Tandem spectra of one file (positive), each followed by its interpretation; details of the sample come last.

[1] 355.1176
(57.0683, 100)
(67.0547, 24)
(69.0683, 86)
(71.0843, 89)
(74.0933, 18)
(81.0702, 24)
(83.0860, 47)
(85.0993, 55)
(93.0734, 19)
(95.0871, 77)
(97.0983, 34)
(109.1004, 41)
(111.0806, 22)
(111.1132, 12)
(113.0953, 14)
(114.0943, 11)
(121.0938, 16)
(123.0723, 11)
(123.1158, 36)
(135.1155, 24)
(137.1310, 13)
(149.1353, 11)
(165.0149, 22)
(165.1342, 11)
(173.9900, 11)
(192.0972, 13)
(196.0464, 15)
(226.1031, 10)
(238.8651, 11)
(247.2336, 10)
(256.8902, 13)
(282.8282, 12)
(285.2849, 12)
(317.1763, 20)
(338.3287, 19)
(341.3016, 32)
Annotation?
Small ions: 123.1158 C9H15+, 111.0806 C7H11O+, 109.1004 C8H13+, 83.0860 C6H11+, 81.0702 C6H9+, 67.0547 C5H7+. No confident formula. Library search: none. Observed at 20.5 min.

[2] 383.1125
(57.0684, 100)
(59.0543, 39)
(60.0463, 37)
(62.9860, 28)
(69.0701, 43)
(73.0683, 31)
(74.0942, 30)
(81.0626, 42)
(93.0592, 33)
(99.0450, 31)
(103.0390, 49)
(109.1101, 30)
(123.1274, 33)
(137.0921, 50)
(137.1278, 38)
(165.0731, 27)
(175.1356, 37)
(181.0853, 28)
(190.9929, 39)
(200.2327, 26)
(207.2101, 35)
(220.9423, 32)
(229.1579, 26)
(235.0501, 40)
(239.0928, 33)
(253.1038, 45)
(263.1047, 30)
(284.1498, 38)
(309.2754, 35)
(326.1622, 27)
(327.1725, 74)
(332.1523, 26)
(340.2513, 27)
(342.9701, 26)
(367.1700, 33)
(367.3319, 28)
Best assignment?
Small ions: 103.0390 C4H7O3+, 69.0701 C5H9+. No confident formula. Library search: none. Observed at 20.5 min.

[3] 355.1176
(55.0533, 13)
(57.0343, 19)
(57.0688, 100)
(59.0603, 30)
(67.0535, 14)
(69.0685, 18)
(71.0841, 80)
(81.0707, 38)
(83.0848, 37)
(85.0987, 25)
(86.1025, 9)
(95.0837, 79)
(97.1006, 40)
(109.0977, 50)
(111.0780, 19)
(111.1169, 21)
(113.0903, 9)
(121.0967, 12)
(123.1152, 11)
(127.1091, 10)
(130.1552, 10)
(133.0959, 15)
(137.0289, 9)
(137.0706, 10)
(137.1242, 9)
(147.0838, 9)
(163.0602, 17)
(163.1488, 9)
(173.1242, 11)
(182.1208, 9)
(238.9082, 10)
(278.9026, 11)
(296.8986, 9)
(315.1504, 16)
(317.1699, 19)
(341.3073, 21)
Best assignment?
Small ions: 133.0959 C5H13N2O2+, 121.0967 C4H13N2O2+, 111.1169 C8H15+, 97.1006 C7H13+, 83.0848 C6H11+, 67.0535 C5H7+, 59.0603 C2H7N2+, 57.0688 C4H9+, 57.0343 C3H5O+, 55.0533 C4H7+. No confident formula. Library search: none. Observed at 20.6 min.

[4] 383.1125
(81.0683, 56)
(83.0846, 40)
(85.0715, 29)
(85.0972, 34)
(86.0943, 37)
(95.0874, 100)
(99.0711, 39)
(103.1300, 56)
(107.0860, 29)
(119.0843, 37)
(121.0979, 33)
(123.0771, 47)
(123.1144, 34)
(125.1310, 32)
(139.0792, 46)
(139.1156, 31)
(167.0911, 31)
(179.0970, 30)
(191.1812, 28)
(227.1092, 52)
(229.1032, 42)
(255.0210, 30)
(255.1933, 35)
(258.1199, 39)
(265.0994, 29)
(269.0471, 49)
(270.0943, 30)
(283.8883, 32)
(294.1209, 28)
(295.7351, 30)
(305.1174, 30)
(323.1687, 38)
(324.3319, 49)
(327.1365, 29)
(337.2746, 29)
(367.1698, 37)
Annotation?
Small ions: 119.0843 C9H11+, 107.0860 C8H11+, 83.0846 C6H11+. No confident formula. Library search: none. Observed at 20.6 min.

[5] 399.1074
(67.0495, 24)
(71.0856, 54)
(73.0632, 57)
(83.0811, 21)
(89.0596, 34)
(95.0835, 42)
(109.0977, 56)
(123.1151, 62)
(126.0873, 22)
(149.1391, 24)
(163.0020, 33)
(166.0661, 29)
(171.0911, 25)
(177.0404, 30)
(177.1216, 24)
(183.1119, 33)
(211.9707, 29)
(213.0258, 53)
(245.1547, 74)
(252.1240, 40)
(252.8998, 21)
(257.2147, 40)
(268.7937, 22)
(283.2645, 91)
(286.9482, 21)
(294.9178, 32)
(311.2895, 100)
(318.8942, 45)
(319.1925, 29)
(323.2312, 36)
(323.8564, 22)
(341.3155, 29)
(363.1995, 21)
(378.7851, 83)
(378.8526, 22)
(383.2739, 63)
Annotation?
Small ions: 171.0911 C11H11N2+, 149.1391 C5H17N4O+, 89.0596 C4H9O2+, 71.0856 C5H11+. No confident formula. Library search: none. Observed at 20.6 min.

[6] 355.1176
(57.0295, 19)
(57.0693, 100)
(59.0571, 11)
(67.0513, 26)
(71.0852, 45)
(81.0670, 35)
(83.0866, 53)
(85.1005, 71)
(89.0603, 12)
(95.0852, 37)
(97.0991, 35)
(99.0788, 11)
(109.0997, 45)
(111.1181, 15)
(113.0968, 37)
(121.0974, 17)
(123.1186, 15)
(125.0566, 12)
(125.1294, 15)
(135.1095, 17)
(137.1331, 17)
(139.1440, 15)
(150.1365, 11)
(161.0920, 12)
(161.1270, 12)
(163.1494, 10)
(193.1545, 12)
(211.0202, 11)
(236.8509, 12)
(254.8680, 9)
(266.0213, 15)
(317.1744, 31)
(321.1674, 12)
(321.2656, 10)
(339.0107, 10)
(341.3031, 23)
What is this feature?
Best ion formula, uncertain: C20H19O6+. Observed at 20.6 min.

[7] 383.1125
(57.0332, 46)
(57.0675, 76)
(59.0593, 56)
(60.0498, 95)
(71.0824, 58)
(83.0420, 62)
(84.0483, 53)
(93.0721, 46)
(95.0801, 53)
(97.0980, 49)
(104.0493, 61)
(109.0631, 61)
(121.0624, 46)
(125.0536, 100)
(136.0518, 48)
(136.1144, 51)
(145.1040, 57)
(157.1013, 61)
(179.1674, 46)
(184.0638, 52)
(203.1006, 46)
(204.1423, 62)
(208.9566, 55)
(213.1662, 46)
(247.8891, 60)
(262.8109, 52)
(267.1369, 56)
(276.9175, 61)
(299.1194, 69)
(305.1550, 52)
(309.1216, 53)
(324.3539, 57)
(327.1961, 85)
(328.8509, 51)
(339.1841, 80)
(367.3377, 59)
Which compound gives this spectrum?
Best ion formula, uncertain: C21H19O7+. Much of the strong signal is not assigned to this ion. Observed at 20.6 min.

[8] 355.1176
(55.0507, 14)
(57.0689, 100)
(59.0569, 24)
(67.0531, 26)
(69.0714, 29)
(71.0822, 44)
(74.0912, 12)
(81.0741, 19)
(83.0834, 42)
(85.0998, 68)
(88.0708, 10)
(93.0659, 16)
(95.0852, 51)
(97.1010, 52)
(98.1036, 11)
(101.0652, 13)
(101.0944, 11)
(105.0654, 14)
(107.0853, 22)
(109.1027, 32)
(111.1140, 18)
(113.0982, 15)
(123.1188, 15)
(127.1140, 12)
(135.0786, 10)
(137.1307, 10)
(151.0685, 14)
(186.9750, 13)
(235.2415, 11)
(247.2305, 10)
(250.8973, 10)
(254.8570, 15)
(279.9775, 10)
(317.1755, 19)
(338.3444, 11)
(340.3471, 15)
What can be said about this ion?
Best ion formula, uncertain: C20H19O6+. Much of the strong signal is not assigned to this ion. Observed at 20.7 min.

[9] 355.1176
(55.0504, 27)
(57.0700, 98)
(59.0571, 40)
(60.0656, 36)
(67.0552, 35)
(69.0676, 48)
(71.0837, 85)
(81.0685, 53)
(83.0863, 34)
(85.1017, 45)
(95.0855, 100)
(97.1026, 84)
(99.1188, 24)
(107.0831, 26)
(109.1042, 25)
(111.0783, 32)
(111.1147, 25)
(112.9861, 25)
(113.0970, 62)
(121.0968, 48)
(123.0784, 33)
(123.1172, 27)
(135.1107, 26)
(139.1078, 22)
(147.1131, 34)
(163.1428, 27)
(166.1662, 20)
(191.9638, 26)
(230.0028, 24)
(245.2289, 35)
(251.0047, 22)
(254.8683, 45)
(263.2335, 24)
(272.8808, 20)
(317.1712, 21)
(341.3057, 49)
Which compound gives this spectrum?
Best ion formula, uncertain: C20H19O6+. Much of the strong signal is not assigned to this ion. Observed at 20.7 min.

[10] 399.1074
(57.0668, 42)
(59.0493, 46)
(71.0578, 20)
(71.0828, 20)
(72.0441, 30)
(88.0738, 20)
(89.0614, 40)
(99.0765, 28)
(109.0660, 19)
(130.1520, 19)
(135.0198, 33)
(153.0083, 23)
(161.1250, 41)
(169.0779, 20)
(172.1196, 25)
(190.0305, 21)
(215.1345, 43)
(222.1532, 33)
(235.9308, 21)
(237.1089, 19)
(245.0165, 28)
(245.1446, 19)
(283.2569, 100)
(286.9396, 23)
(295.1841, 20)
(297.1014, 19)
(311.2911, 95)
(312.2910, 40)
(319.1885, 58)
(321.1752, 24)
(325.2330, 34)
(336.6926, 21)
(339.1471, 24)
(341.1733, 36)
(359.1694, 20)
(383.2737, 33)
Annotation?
Small ions: 72.0441 C3H6NO+, 59.0493 C3H7O+. No confident formula. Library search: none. Observed at 20.8 min.

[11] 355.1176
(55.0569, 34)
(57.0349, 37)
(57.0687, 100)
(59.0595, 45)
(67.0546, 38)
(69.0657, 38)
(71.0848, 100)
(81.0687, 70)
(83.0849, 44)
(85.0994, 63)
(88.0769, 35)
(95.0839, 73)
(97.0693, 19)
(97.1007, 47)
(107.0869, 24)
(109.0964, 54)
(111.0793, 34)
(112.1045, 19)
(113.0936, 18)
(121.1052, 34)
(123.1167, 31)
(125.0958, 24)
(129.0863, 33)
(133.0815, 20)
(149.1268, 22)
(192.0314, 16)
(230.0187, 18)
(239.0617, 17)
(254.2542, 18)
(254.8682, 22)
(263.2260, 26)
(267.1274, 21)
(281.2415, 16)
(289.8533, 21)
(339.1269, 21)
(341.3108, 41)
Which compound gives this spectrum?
Best ion formula, uncertain: C20H19O6+. Much of the strong signal is not assigned to this ion. Observed at 20.8 min.

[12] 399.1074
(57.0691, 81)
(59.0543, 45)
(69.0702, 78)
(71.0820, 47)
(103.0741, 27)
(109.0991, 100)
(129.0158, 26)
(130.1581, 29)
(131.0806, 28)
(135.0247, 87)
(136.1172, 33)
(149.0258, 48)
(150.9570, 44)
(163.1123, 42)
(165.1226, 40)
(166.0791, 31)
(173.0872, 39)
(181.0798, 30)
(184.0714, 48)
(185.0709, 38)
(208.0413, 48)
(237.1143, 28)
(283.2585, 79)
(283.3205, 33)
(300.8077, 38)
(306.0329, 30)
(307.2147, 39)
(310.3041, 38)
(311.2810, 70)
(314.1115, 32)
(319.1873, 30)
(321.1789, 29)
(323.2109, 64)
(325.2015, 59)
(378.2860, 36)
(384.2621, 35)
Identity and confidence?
Small ions: 165.1226 C6H17N2O3+, 163.1123 C11H15O+, 131.0806 C5H11N2O2+, 130.1581 C8H20N+, 69.0702 C5H9+, 57.0691 C4H9+. No confident formula. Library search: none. Observed at 20.8 min.

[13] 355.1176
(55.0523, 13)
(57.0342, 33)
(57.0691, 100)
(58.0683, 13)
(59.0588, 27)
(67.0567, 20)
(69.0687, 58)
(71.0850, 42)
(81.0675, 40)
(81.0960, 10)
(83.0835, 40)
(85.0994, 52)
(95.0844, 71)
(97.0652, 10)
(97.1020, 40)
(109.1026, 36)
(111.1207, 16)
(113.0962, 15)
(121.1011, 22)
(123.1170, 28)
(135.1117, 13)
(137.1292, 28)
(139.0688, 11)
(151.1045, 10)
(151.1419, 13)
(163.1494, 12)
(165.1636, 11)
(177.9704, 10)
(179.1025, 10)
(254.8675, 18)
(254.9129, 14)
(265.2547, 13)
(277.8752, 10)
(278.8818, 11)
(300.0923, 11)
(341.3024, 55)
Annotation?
Best ion formula, uncertain: C20H19O6+. Observed at 20.9 min.

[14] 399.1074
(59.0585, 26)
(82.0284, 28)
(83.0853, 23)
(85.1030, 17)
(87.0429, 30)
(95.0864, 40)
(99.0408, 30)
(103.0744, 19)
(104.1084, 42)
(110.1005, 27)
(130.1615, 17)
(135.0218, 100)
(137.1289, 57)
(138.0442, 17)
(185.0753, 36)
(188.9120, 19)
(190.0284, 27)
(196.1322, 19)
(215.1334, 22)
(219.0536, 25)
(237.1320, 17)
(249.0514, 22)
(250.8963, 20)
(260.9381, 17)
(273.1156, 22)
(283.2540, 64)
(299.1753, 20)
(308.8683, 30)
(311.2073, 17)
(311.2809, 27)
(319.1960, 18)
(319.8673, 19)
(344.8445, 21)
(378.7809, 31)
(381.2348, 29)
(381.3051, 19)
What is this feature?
Small ions: 87.0429 C4H7O2+, 83.0853 C6H11+, 82.0284 C4H4NO+. No confident formula. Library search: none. Observed at 20.9 min.

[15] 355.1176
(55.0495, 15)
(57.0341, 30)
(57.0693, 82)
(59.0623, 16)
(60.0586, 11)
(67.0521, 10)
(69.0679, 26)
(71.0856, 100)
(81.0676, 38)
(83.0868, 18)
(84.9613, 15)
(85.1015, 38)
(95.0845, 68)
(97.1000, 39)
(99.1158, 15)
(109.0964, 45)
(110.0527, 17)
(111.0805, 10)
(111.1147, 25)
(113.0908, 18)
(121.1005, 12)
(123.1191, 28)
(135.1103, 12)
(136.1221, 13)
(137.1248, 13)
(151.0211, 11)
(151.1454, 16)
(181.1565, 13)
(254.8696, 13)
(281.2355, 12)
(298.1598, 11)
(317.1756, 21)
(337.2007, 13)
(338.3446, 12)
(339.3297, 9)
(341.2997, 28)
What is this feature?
Best ion formula, uncertain: C20H19O6+. Observed at 20.9 min.

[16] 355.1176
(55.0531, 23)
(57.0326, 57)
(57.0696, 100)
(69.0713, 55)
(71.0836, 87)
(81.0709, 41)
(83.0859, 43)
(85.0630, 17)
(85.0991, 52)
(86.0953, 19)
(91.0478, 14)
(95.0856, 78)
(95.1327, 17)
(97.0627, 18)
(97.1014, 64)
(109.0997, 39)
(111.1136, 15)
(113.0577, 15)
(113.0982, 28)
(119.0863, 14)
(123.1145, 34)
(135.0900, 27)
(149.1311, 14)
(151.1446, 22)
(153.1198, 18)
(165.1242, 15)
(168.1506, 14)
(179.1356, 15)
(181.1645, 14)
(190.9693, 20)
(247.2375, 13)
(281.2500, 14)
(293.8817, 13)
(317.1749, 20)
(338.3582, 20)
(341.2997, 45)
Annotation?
Small ions: 97.1014 C7H13+, 95.0856 C7H11+, 86.0953 C5H12N+, 83.0859 C6H11+, 57.0696 C4H9+, 57.0326 C3H5O+, 55.0531 C4H7+. No confident formula. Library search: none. Observed at 21.0 min.

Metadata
Sample origin: Homo sapiens
MS platform: 6520 Quadrupole Time-of-Flight LC/MS
Study design: In vitro metabolism of curcumin by human liver microsomes, analysed by LC-MS to detect curcumin metabolites.
Preparation in this study: Curcumin incubated with human liver microsomes in vitro; analysed by LC-QTOF MS on an Agilent 6520.
Material: human liver microsomes
Treatment: curcumin
Setting: in vitro incubation
Study: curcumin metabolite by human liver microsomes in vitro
